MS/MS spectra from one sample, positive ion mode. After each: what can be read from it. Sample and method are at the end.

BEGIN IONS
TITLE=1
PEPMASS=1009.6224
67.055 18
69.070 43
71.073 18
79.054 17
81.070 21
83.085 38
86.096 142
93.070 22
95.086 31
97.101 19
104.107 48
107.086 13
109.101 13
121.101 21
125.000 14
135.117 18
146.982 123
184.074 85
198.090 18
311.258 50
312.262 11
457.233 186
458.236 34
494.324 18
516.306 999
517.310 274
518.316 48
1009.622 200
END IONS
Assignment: Tentative composition C48H96N2NaO14P2+. (p = 0.54). Retention time: 1016 s.
Fragment ions: m/z 69.070 C5H9+; m/z 86.096 C5H12N+; m/z 104.107 C5H14NO+; m/z 146.982 C2H5NaO4P+; m/z 516.306 C24H48NNaO7P+; m/z 1009.622 precursor

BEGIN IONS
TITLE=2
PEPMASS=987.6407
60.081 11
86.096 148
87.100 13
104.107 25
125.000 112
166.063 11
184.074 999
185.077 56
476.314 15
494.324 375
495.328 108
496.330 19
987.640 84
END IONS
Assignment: Tentative composition C48H97N2O14P2+. (p = 0.88). Retention time: 1016 s.
Fragment ions: m/z 86.096 C5H12N+; m/z 125.000 C2H6O4P+; m/z 184.074 C5H15NO4P+; m/z 494.324 C24H49NO7P+; m/z 987.640 precursor

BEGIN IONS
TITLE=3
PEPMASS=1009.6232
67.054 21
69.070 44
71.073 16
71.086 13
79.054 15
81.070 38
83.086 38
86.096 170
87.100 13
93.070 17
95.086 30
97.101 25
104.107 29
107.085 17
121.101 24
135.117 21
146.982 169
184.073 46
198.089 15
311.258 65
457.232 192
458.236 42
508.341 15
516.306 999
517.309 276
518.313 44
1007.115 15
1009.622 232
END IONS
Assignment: Tentative composition C48H96N2NaO14P2+. (p = 0.54). Retention time: 1019 s.
Fragment ions: m/z 69.070 C5H9+; m/z 86.096 C5H12N+; m/z 146.982 C2H5NaO4P+; m/z 516.306 C24H48NNaO7P+

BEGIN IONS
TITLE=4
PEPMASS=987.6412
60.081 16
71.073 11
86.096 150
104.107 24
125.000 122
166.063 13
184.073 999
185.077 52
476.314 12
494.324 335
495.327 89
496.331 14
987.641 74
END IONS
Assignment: Tentative composition C48H97N2O14P2+. Likely class: Glycerophospholipids. (p = 0.88). Retention time: 1019 s.
Fragment ions: m/z 86.096 C5H12N+; m/z 125.000 C2H6O4P+; m/z 184.073 C5H15NO4P+; m/z 494.324 C24H49NO7P+; m/z 987.641 precursor

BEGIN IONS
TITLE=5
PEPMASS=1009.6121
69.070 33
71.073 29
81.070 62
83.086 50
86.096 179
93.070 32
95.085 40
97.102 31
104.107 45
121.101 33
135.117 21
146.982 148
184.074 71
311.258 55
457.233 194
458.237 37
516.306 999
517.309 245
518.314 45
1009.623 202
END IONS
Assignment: Fragments with one fitting formula: 86.096 C5H12N+, 81.070 C6H9+. Formula: undetermined. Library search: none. Retention time: 1021 s.

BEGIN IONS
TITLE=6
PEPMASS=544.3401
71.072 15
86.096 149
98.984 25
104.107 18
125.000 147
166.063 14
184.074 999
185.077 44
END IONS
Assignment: Tentatively the lipid LPC 20:4 (C28H50NO7P, [M+H]+). (p = 0.53). Retention time: 1035 s.
Fragment ions: m/z 86.096 C5H12N+; m/z 125.000 C2H6O4P+; m/z 184.074 C5H15NO4P+

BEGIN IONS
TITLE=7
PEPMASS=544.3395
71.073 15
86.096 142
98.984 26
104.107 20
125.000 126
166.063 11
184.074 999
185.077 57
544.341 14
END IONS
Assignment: Tentatively the lipid LPC 20:4 (C28H50NO7P, [M+H]+). (p = 0.53). Retention time: 1036 s.
Fragment ions: m/z 86.096 C5H12N+; m/z 125.000 C2H6O4P+; m/z 184.074 C5H15NO4P+; m/z 544.341 precursor

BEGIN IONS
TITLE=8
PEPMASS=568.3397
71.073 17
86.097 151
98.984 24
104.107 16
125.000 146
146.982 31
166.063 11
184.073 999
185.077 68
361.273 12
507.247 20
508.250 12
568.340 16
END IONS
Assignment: Probably LPC 22:6, C30H50NO7P, as [M+H]+. (p = 0.83). Retention time: 1038 s.
Fragment ions: m/z 86.097 C5H12N+; m/z 125.000 C2H6O4P+; m/z 184.073 C5H15NO4P+; m/z 568.340 precursor

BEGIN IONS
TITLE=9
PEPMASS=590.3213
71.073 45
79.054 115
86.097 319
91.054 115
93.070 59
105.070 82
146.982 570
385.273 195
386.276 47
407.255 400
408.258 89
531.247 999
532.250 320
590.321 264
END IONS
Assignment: Tentatively the lipid LPC 22:6 (C30H50NO7P, [M+Na]+). (p = 0.65). Retention time: 1039 s.
Fragment ions: m/z 79.054 C6H7+; m/z 86.097 C5H12N+; m/z 91.054 C7H7+; m/z 93.070 C7H9+; m/z 105.070 C8H9+; m/z 146.982 C2H5NaO4P+; m/z 385.273 C25H37O3+; m/z 531.247 C27H41NaO7P+ (loss of C3H9N); m/z 590.321 precursor

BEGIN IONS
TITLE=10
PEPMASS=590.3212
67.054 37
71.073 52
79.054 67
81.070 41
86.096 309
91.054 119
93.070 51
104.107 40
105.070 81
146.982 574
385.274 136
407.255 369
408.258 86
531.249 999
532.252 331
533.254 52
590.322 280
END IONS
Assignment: Tentatively the lipid LPC 22:6 (C30H50NO7P, [M+Na]+). (p = 0.65). Retention time: 1042 s.
Fragment ions: m/z 79.054 C6H7+; m/z 81.070 C6H9+; m/z 86.096 C5H12N+; m/z 91.054 C7H7+; m/z 93.070 C7H9+; m/z 105.070 C8H9+; m/z 146.982 C2H5NaO4P+; m/z 385.274 C25H37O3+; m/z 531.249 C27H41NaO7P+ (loss of C3H9N); m/z 590.322 precursor

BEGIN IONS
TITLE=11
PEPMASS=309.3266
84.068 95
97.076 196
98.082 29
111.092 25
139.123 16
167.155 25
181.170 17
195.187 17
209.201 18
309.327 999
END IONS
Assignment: Tentatively 2-heptadecyl-4,5-dihydro-1H-imidazole, CCCCCCCCCCCCCCCCCC1=NCCN1 or a related isomer (C20H40N2, [M+H]+). (p = 0.68). Retention time: 1050 s.
Fragment ions: m/z 97.076 C5H9N2+; m/z 111.092 C6H11N2+; m/z 139.123 C8H15N2+; m/z 167.155 C10H19N2+; m/z 181.170 C11H21N2+; m/z 209.201 C13H25N2+; m/z 309.327 precursor
Structure candidates for C20H40N2 [M+H]+, most likely first: 0.68 2-heptadecyl-4,5-dihydro-1H-imidazole, CCCCCCCCCCCCCCCCCC1=NCCN1; 0.04 2-heptadecan-2-yl-4,5-dihydro-1H-imidazole, CCCCCCCCCCCCCCCC(C)C1=NCCN1; 0.04 2-(15-methylhexadecyl)-4,5-dihydro-1H-imidazole, CC(C)CCCCCCCCCCCCCCC1=NCCN1; 0.24 other

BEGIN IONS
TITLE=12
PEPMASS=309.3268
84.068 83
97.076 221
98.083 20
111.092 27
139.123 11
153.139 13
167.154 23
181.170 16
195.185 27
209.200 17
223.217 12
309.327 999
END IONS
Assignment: Tentatively 2-heptadecyl-4,5-dihydro-1H-imidazole, CCCCCCCCCCCCCCCCCC1=NCCN1 or a related isomer (C20H40N2, [M+H]+). (p = 0.68). Retention time: 1053 s.
Fragment ions: m/z 97.076 C5H9N2+; m/z 111.092 C6H11N2+; m/z 139.123 C8H15N2+; m/z 153.139 C9H17N2+; m/z 167.154 C10H19N2+; m/z 181.170 C11H21N2+; m/z 195.185 C12H23N2+; m/z 209.200 C13H25N2+; m/z 223.217 C14H27N2+ (loss of C6H14); m/z 309.327 precursor
Structure candidates for C20H40N2 [M+H]+, most likely first: 0.68 2-heptadecyl-4,5-dihydro-1H-imidazole, CCCCCCCCCCCCCCCCCC1=NCCN1; 0.04 2-heptadecan-2-yl-4,5-dihydro-1H-imidazole, CCCCCCCCCCCCCCCC(C)C1=NCCN1; 0.04 2-(15-methylhexadecyl)-4,5-dihydro-1H-imidazole, CC(C)CCCCCCCCCCCCCCC1=NCCN1; 0.24 other

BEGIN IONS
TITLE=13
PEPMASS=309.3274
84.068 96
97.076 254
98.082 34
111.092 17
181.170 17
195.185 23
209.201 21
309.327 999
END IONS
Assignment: Tentatively 2-heptadecyl-4,5-dihydro-1H-imidazole, CCCCCCCCCCCCCCCCCC1=NCCN1 or a related isomer (C20H40N2, [M+H]+). (p = 0.68). Retention time: 1055 s.
Fragment ions: m/z 97.076 C5H9N2+; m/z 111.092 C6H11N2+; m/z 181.170 C11H21N2+; m/z 195.185 C12H23N2+; m/z 209.201 C13H25N2+; m/z 309.327 precursor
Structure candidates for C20H40N2 [M+H]+, most likely first: 0.68 2-heptadecyl-4,5-dihydro-1H-imidazole, CCCCCCCCCCCCCCCCCC1=NCCN1; 0.04 2-heptadecan-2-yl-4,5-dihydro-1H-imidazole, CCCCCCCCCCCCCCCC(C)C1=NCCN1; 0.04 2-(15-methylhexadecyl)-4,5-dihydro-1H-imidazole, CC(C)CCCCCCCCCCCCCCC1=NCCN1; 0.24 other

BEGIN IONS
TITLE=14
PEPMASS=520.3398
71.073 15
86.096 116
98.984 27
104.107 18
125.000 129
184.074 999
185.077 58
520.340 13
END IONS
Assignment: Probably LPC 18:2, C26H50NO7P, as [M+H]+. (p = 0.84). Retention time: 1071 s.
Fragment ions: m/z 86.096 C5H12N+; m/z 125.000 C2H6O4P+; m/z 184.074 C5H15NO4P+; m/z 520.340 precursor

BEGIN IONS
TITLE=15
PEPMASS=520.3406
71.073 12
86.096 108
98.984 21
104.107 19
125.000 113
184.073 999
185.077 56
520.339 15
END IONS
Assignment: Probably LPC 18:2, C26H50NO7P, as [M+H]+. (p = 0.84). Retention time: 1073 s.
Fragment ions: m/z 86.096 C5H12N+; m/z 125.000 C2H6O4P+; m/z 184.073 C5H15NO4P+; m/z 520.339 precursor

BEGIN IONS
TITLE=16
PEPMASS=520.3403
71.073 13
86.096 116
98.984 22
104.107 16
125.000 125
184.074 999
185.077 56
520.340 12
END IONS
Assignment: Probably LPC 18:2, C26H50NO7P, as [M+H]+. (p = 0.84). Retention time: 1075 s.
Fragment ions: m/z 86.096 C5H12N+; m/z 125.000 C2H6O4P+; m/z 184.074 C5H15NO4P+; m/z 520.340 precursor

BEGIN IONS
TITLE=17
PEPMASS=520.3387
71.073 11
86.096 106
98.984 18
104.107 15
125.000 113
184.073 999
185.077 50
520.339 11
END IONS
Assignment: Probably LPC 18:2, C26H50NO7P, as [M+H]+. (p = 0.84). Retention time: 1078 s.
Fragment ions: m/z 86.096 C5H12N+; m/z 125.000 C2H6O4P+; m/z 184.073 C5H15NO4P+; m/z 520.339 precursor

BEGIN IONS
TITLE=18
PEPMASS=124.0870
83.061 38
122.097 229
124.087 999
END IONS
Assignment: Tentative composition C6H10N3+. Retention time: 1087 s.

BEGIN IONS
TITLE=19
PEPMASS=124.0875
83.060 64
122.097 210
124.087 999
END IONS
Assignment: Tentative composition C6H10N3+. Retention time: 1093 s.

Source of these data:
Source: Pseudo-nitzschia multistriata
Mass spectrometer: Bruker Daltonics maXis series
Sample metadata: medium: artificial sea water; material: cell pellet endo-metabolites
Title: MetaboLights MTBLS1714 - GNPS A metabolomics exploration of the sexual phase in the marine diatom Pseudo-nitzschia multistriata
